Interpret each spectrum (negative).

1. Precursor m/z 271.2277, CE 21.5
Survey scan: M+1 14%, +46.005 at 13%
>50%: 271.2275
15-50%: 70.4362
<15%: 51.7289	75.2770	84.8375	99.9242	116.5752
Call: The ion is C16H31O3-. This scan alone may not settle the call. It comes off at 4.0 min.

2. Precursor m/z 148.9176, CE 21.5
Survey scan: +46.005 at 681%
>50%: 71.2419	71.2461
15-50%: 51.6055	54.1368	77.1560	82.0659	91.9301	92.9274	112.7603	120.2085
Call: Likely inorganic or metal-containing ion. This scan alone may not settle the call. Confidence 0.78. It comes off at 4.0 min.

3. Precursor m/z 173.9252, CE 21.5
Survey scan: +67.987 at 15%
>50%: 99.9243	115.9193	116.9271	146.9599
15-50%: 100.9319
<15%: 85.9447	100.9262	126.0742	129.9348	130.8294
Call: Likely inorganic or metal-containing ion. Confidence 0.80. It comes off at 4.0 min.

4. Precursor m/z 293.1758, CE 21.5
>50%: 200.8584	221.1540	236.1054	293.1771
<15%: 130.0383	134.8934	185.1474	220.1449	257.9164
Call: Likely formula C17H26O4 ([M-H]-, ion C17H25O4-). This scan alone may not settle the call. Confidence 0.90. The spectrum may be mixed. It comes off at 4.0 min.
Peak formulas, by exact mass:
- 293.1771 C17H25O4- (precursor)
- 236.1054 C13H16O4-•
- 221.1540 C14H21O2- loss of C3H4O2

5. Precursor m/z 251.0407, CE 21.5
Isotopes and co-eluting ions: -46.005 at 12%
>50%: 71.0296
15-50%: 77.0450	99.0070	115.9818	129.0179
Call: Ion formula probably C8H11O9-. This scan alone may not settle the call. Much of the strong signal is not assigned to this ion. It comes off at 4.0 min.

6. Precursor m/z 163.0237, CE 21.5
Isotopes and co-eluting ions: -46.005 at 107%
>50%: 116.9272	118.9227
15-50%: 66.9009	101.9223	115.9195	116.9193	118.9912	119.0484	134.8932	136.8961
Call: Likely inorganic or metal-containing ion. Confidence 0.80. It comes off at 4.0 min.

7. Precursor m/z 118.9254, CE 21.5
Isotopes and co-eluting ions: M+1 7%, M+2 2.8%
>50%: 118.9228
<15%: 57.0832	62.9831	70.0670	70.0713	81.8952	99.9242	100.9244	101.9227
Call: Likely inorganic or metal-containing ion. Confidence 0.80. It comes off at 4.0 min.

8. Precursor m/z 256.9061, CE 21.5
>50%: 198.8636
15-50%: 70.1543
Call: Likely inorganic or metal-containing ion. This scan alone may not settle the call. Confidence 0.78. It comes off at 4.0 min.

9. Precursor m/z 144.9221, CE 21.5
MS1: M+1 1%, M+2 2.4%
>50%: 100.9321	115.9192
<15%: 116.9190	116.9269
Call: Likely inorganic or metal-containing ion. Confidence 0.80. It comes off at 4.1 min.

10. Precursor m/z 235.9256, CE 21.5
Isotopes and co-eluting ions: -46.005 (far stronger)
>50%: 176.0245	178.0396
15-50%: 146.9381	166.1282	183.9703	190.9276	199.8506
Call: Likely inorganic or metal-containing ion. This scan alone may not settle the call. Confidence 0.78. It comes off at 4.1 min.

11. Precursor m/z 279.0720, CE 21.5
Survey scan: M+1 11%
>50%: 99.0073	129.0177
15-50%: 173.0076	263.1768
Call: Ion formula probably C10H15O9-. This scan alone may not settle the call. Much of the strong signal is not assigned to this ion. It comes off at 4.1 min.

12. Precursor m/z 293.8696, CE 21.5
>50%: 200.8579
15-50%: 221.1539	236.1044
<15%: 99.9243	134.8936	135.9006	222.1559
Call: Likely inorganic or metal-containing ion. Confidence 0.80. It comes off at 4.1 min.

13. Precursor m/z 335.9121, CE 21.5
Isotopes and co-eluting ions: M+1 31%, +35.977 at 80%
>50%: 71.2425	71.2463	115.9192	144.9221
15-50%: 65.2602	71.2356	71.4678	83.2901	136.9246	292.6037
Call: Likely inorganic or metal-containing ion. This scan alone may not settle the call. Confidence 0.78. It comes off at 4.1 min.

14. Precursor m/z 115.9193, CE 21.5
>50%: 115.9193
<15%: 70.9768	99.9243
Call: Likely inorganic or metal-containing ion. This scan alone may not settle the call. Confidence 0.78. It comes off at 4.1 min.

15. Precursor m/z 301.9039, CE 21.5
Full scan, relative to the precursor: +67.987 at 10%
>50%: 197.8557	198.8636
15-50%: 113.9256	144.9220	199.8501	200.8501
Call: Likely inorganic or metal-containing ion. Confidence 0.80. It comes off at 4.1 min.

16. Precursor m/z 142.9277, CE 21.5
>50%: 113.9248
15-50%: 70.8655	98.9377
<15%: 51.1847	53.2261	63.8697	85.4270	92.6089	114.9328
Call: Likely inorganic or metal-containing ion. This scan alone may not settle the call. Confidence 0.78. It comes off at 4.1 min.

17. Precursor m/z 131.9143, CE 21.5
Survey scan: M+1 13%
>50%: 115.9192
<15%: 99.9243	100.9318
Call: Likely inorganic or metal-containing ion. This scan alone may not settle the call. Confidence 0.78. It comes off at 4.1 min.

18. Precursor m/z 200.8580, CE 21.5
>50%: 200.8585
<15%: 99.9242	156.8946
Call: Likely inorganic or metal-containing ion. This scan alone may not settle the call. Confidence 0.78. It comes off at 4.1 min.

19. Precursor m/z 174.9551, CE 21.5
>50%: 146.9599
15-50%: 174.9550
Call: Likely inorganic or metal-containing ion. Confidence 0.80. It comes off at 4.1 min.

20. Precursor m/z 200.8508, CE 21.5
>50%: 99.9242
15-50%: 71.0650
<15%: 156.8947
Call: Likely inorganic or metal-containing ion. This scan alone may not settle the call. Confidence 0.78. The spectrum may be mixed. It comes off at 4.1 min.

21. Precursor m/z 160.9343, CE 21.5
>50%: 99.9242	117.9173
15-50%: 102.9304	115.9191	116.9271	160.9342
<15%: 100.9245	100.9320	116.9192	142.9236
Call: Likely inorganic or metal-containing ion. Confidence 0.80. The spectrum may be mixed. It comes off at 4.1 min.

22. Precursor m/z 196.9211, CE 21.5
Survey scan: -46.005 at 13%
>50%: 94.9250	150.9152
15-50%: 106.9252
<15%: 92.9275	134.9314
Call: Likely inorganic or metal-containing ion. This scan alone may not settle the call. Confidence 0.78. It comes off at 4.2 min.

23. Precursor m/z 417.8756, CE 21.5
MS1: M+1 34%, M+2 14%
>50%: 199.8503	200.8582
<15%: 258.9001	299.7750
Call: Likely inorganic or metal-containing ion. Confidence 0.80. It comes off at 4.2 min.

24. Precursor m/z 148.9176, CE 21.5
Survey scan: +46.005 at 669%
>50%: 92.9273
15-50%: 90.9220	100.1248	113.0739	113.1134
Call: Likely inorganic or metal-containing ion. This scan alone may not settle the call. Confidence 0.78. It comes off at 4.2 min.

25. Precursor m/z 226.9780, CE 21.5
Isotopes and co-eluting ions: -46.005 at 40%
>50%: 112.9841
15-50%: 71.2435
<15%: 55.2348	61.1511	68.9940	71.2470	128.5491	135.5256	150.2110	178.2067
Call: Likely inorganic or metal-containing ion. This scan alone may not settle the call. Confidence 0.78. It comes off at 4.2 min.

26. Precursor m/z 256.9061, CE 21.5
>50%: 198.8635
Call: Likely inorganic or metal-containing ion. This scan alone may not settle the call. Confidence 0.78. It comes off at 4.2 min.

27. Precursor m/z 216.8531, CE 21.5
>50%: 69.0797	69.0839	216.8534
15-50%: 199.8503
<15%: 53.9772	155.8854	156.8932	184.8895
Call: Likely inorganic or metal-containing ion. Confidence 0.80. It comes off at 4.2 min.

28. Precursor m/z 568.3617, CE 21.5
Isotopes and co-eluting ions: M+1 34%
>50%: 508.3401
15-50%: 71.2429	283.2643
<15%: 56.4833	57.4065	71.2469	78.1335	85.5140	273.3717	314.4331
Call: The ion is C27H55NO9P-. Confidence 0.98. It comes off at 4.2 min.
Peak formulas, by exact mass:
- 508.3401 C25H51NO7P- loss of C2H4O2
- 283.2643 C18H35O2-

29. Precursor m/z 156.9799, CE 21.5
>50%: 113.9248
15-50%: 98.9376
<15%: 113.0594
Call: Likely inorganic or metal-containing ion. Confidence 0.80. It comes off at 4.2 min.

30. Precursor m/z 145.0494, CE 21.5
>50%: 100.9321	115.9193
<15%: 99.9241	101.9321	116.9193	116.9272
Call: Likely inorganic or metal-containing ion. Confidence 0.80. The spectrum may be mixed. It comes off at 4.2 min.

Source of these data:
Source: Solanum lycopersicum
MS platform: Thermo Q Exactive Plus Orbitrap
Study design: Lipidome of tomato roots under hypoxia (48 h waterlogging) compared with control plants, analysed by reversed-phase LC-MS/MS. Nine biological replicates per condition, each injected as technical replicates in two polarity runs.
Material: roots
Method: C30 reversed phase, negative mode
Treatment: hypoxia (48 h waterlogging)
Strain: Moneymaker
Extract: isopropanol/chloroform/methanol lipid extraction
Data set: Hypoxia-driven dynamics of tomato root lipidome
